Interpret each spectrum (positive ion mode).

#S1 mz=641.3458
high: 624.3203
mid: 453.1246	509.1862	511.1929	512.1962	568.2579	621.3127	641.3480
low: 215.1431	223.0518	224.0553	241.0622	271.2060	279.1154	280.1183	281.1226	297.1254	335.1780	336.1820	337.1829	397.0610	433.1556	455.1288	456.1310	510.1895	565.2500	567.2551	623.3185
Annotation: Losses from the precursor: NH3 to 624.3203. Formula candidates: C41H45N4O3+ (60% of fragment height); C38H46FN4O4+ (65% of fragment height). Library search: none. RT = 4.7 min

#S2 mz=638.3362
high: 621.3113 [C33H51O7P2+ loss of NH3]
mid: 509.1863 [C25H35O7P2+]	565.2491 [C29H43O7P2+ loss of C4H11N]	638.3386 [precursor]
low: 223.0517	271.2063	279.1144	301.1410	335.1781	453.1231	458.4223
Annotation: Ion formula probably C33H54NO7P2+. RT = 4.9 min.
Candidates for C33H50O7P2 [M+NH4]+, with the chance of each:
- CC(C)(C)c1ccc(OP2OCC3(CO2)COP(=O)(Oc2ccc(C(C)(C)C)cc2C(C)(C)C)OC3)c(C(C)(C)C)c1: 0.39
- something else: 0.61

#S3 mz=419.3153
high: 149.0238 [C8H5O3+]	339.3297	419.3179 [precursor]
mid: 71.0875	85.1026	127.1486 [C9H19+]	275.1658 [C17H23O3+]	293.1772 [C17H25O4+]
low: 57.0726	121.0299	167.0338 [C8H7O4+]	267.2698 [C18H35O+]
Annotation: [M+H]+ of C26H42O4; probably Diisononyl phthalate, CC(C)CCCCCCOC(=O)c1ccccc1C(=O)OCCCCCCC(C)C or a near isomer. RT = 4.8 min.
Candidates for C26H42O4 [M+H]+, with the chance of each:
- Diisononyl phthalate, CC(C)CCCCCCOC(=O)c1ccccc1C(=O)OCCCCCCC(C)C: 0.75
- Bis(3,5,5-trimethylhexyl) phthalate, CC(CCOC(=O)c1ccccc1C(=O)OCCC(C)CC(C)(C)C)CC(C)(C)C: 0.08
- something else: 0.17

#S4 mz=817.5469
high: 219.1750 [C15H23O+]	564.3440 [C33H46N3O5+]	782.5124 [C48H68N3O6+ loss of H2O + NH3]	817.5477 [precursor]
mid: 217.1595 [C15H21O+]	346.1776 [C18H24N3O4+]	632.3345 [C36H46N3O7+]	688.3966 [C40H54N3O7+]	744.4595 [C44H62N3O7+ loss of C4H11N]
low: 163.1120	179.1069	203.1439	260.1656 [C16H22NO2+]	470.2314	508.2785	520.2100	526.2932	540.4777	576.2682	664.4684	723.5419	726.4495	814.9415
Annotation: Ion C48H73N4O7+, likely [M+NH4]+ of C48H69N3O7; structure open. Class: Benzene and substituted derivatives. RT = 5.3 min.
Candidates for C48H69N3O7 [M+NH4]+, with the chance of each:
- CC(C)(C)c1cc(Cn2c(=O)n(Cc3cc(C(C)(C)C)c(O)c(C(C)(C)C)c3)c(=O)n(C(O)c3cc(C(C)(C)C)c(O)c(C(C)(C)C)c3)c2=O)cc(C(C)(C)C)c1O (in silico): 0.12
- CC(C)(C)c1cc(Cn2c(=O)n(Cc3cc(C(C)(C)C)c(O)c(C(C)(C)C)c3)c(=O)n(Cc3cc(C(C)(C)C)c(O)c(C(C)(C)CO)c3)c2=O)cc(C(C)(C)C)c1O (in silico): 0.04
- something else: 0.84

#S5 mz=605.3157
high: 605.3163 [precursor]
mid: 417.1603 [C19H31O6P2+]	493.1924 [C25H35O6P2+]
low: 132.1381	161.0955 [C11H13O+]	213.0694	223.0518 [C11H12O3P+]	225.0671 [C11H14O3P+]	241.0634	269.1320	279.1138	281.1284	287.0273	305.0369 [C18H10O3P+]	333.0983	335.1789 [C19H28O3P+]	337.1917 [C19H30O3P+]	361.0969 [C15H23O6P2+]	361.1921	399.1512 [C19H29O5P2+]	473.2221	476.2993	476.3370	493.3547	493.4044
Annotation: Ion C33H51O6P2+, likely [M+H]+ of C33H50O6P2; structure open. RT = 4.6 min.
Candidates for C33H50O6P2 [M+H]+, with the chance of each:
- Bis (2,4-di-tert-butylphenyl) pentaerythritol diphosphite, CC(C)(C)c1ccc(OP2OCC3(CO2)COP(Oc2ccc(C(C)(C)C)cc2C(C)(C)C)OC3)c(C(C)(C)C)c1: 0.30
- CC(C)(C)c1cccc(C(C)(C)C)c1OP1OCC2(CO1)COP(Oc1c(C(C)(C)C)cccc1C(C)(C)C)OC2: 0.11
- CC(C)Cc1ccc(OP2OCC3(COP(Oc4ccc(C(C)(C)C)cc4CC(C)C)OC3)CO2)c(C(C)(C)C)c1: 0.08
- something else: 0.51

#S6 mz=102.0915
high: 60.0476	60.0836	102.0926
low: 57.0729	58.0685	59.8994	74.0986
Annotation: Ion formula probably C5H12NO+. RT = 4.9 min

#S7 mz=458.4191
high: 458.4214 [precursor]
mid: 174.1488 [C9H20NO2+]	325.3110 [C21H41O2+]	449.3393
low: 156.1382 [C9H18NO+]	366.2646	423.3835 [C27H51O3+ loss of H2O + NH3]	440.4117 [C27H54NO3+ loss of H2O]	441.3944 [C27H53O4+ loss of NH3]
Annotation: Ion C27H56NO4+, likely [M+H]+ of C27H55NO4; structure open. Class: Fatty Acyls. RT = 5.2 min

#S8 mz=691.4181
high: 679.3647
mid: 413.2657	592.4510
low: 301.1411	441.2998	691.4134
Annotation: Ion C40H60NaO8+, likely [M+Na]+ of C40H60O8; structure open. Much of the strong signal is not assigned to this ion. RT = 5.0 min

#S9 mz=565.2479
high: 509.1869 [C25H35O7P2+ loss of C4H8]	565.2496 [precursor]
mid: 223.0524 [C11H12O3P+]	279.1155	453.1252 [C21H27O7P2+]
low: 159.0810	175.0159	205.0422	213.1638	215.1409	241.0621	243.1754	271.2064 [C19H27O+]	297.1254	335.1779	397.0601 [C17H19O7P2+]	413.3304	431.3375	563.4466
Annotation: Ion formula probably C29H43O7P2+. RT = 4.6 min

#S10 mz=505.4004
high: 352.3566 [C23H46NO+]
mid: 59.0626	149.0235 [C8H5O3+]	150.0275	151.0285	235.1684 [C15H23O2+]
low: 203.1455	205.0858	206.0904	207.0926 [C14H11N2+]	219.1736 [C15H23O+]	235.1951	277.1256	277.1676	277.2175	281.1000	281.1599	281.1737	281.2116	352.2391	352.2593	505.4057 [precursor]
Annotation: Ion formula probably C30H53N2O4+. Another ion of the same compound would help confirm this. RT = 5.3 min

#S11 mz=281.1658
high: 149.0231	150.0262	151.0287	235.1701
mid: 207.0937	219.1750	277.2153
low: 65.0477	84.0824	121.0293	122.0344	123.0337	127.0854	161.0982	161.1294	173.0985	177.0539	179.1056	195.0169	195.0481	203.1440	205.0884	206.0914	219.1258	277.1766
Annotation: The ion is C16H23O4+. The selected precursor is its M+2 isotope peak. RT = 5.3 min

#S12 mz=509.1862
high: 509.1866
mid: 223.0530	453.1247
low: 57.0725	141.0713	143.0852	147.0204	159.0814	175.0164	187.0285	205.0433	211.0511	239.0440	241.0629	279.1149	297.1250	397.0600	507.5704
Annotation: Reads as metal adduct ion. RT = 4.7 min

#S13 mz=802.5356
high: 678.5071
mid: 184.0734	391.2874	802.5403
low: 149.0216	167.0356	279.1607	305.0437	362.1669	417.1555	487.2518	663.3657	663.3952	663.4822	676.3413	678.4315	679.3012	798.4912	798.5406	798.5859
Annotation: Ion formula probably C46H77NO8P+. RT = 5.1 min

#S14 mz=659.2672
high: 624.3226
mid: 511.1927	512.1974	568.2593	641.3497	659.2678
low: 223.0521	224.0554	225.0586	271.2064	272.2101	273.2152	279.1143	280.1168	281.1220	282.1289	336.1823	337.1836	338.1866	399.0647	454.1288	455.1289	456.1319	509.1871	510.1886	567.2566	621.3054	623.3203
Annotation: Ion formula probably C33H50KO7P2+. Another ion of the same compound would help confirm this. Much of the strong signal is not assigned to this ion. RT = 4.7 min

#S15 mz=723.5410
high: 723.5411 [precursor]
mid: 540.4747 [C34H63NNaO2+]	664.4652 [C36H68NNaO6P+ loss of C3H9N]
low: 146.9814	721.2341
Annotation: Tentatively the lipid SM 34:2;O2 (C39H77N2O6P, [M+Na]+). RT = 5.3 min

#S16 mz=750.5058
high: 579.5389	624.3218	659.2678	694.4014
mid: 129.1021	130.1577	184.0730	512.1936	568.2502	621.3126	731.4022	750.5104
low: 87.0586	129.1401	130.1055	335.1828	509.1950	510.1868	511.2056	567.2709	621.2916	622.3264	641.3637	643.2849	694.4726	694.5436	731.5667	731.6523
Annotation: Ion formula probably C42H73NO8P+. Much of the strong signal is not assigned to this ion. RT = 4.7 min

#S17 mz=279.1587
high: 149.0236 [C8H5O3+]
mid: 205.0864 [C12H13O3+ loss of C4H10O]	279.1599 [precursor]
low: 57.0725	121.0288 [C7H5O2+]
Annotation: [M+H]+ of C16H22O4; a weak lead is Dibutyl phthalate, CCCCOC(=O)c1ccccc1C(=O)OCCCC or something close to it. Class: Benzene and substituted derivatives. RT = 5.0 min.
Candidates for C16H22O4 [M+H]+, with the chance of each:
- Dibutyl phthalate, CCCCOC(=O)c1ccccc1C(=O)OCCCC: 0.36
- Octyl hydrogen phthalate, CCCCCCCCOC(=O)c1ccccc1C(=O)O: 0.08
- Butyl isobutyl phthalate, CCCCOC(=O)c1ccccc1C(=O)OCC(C)C: 0.08
- Diisobutyl phthalate, CC(C)COC(=O)c1ccccc1C(=O)OCC(C)C: 0.06
- something else: 0.42

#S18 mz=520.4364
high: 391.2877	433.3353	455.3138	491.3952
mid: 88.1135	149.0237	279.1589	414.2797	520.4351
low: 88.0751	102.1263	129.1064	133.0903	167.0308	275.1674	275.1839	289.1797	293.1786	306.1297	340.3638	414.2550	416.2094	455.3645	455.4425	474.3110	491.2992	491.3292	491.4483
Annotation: Ion formula probably C32H58NO4+. A better scan would help confirm this. RT = 5.1 min

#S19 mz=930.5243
high: 623.5044	930.5287 [precursor]
mid: 745.5172	900.5589
low: 207.9978 [C3H8NNaO6P+]	723.5342	843.4915	876.5541	883.5324
Annotation: Probably PS 46:12, C52H78NO10P, as [M+Na]+. Another ion of the same compound would help confirm this. RT = 5.1 min

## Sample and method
Sample metadata: run type: pooled QC
Dataset: Metabolomics Workbench ST000682 - GNPS - Retinal tissue knockout to study efflux of cholesterol (AGCA1/G1 double KO - TY and LysM cre) - part II
